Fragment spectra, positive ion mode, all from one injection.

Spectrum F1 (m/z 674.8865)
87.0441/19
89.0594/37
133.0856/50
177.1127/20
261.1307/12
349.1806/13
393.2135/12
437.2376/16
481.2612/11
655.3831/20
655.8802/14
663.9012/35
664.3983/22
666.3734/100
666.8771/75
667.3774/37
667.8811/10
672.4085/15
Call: By mass alone: 133.0856 C6H13O3+, 89.0594 C4H9O2+, 87.0441 C4H7O2+. Possible markers: 133.0856 (polyethylene glycol unit), 89.0594 (polyethylene glycol unit). Observed at 3.5 min.

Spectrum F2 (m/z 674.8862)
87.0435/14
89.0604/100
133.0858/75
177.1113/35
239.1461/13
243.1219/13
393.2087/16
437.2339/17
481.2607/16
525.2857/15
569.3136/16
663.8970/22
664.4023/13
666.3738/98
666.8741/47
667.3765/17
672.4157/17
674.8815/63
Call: By mass alone: 133.0858 C6H13O3+, 87.0435 C4H7O2+. Possible markers: 133.0858 (polyethylene glycol unit). Observed at 3.5 min.

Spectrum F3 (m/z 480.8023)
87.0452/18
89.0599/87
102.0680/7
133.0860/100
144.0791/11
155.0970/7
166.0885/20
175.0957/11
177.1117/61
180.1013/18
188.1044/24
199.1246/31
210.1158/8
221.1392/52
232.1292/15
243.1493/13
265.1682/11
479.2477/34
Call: By mass alone: 133.0860 C6H13O3+, 89.0599 C4H9O2+. Possible markers: 133.0860 (polyethylene glycol unit), 89.0599 (polyethylene glycol unit). Observed at 3.4 min.

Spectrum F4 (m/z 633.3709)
89.0596/92 (C4H9O2+)
133.0860/100 (C6H13O3+)
177.1126/53 (C8H17O4+)
195.1228/14 (C8H19O5+)
199.0937/12
221.1349/12
239.1480/23 (C10H23O6+)
243.1234/12
283.1742/15 (C12H27O7+)
331.1745/19 (C16H27O7+)
343.1650/52
344.1721/65
469.2590/12
622.3452/38
622.8503/22
630.3299/17
630.8549/21
631.3474/14
Call: Best ion formula, uncertain: C28H57O15+. A better scan would help confirm this. Confidence 0.73. Observed at 3.4 min.
Chance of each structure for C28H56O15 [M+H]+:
COC(=O)CCOCCOCCOCCOCCOCCOCCOCCOCCOCCOCCOCCOCCO 27%
CC(=O)OCCOCCOCCOCCOCCOCCOCCOCCOCCOCCOCCOCCOCCO 12%
other 61%

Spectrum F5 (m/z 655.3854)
87.0457/12
89.0596/85 (C4H9O2+)
131.0700/8 (C6H11O3+)
133.0850/100 (C6H13O3+)
177.1097/49
199.0964/9 (C10H15O4+)
221.1360/10
239.1490/23 (C10H23O6+)
283.1735/12 (C12H27O7+)
327.1999/9 (C14H31O8+)
331.1703/13
375.1965/9
415.2531/9 (C18H39O10+)
459.2824/7
644.3658/12
652.3452/8
652.8668/11
653.3608/10
Call: Best ion formula, uncertain: C31H59O14+. A better scan would help confirm this. Confidence 0.70. Observed at 3.5 min.

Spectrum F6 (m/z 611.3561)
87.0448/17 (C4H7O2+)
89.0595/80
131.0702/12 (C6H11O3+)
133.0851/100
177.1123/61
195.1247/18
239.1475/16 (C10H23O6+)
283.1739/22 (C12H27O7+)
287.1495/24 (C14H23O6+)
327.1978/22
345.1788/18
375.1994/13
470.2646/25
486.2586/14
600.3322/17
600.8370/11
608.3151/14
609.3220/18
Call: Best ion formula, uncertain: C34H52NaO8+. A better scan would help confirm this. Confidence 0.70. Observed at 3.4 min.

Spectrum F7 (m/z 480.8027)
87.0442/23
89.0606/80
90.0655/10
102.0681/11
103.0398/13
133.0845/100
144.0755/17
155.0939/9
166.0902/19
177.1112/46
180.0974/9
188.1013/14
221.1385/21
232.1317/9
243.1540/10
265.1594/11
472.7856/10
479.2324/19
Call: By mass alone: 87.0442 C4H7O2+. Observed at 3.4 min.

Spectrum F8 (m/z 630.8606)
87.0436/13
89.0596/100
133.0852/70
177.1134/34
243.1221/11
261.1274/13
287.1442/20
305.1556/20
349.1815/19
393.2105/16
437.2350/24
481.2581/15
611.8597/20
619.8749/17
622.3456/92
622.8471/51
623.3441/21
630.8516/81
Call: By mass alone: 89.0596 C4H9O2+, 87.0436 C4H7O2+. Possible markers: 89.0596 (polyethylene glycol unit). Observed at 3.4 min.

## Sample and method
Source: Homo sapiens
Mass spectrometer: maXis
Study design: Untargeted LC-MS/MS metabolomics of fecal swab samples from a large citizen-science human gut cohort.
Clinical group: healthy
Extract: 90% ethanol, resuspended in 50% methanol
Material: feces
Study: AmericanGut3K dataset
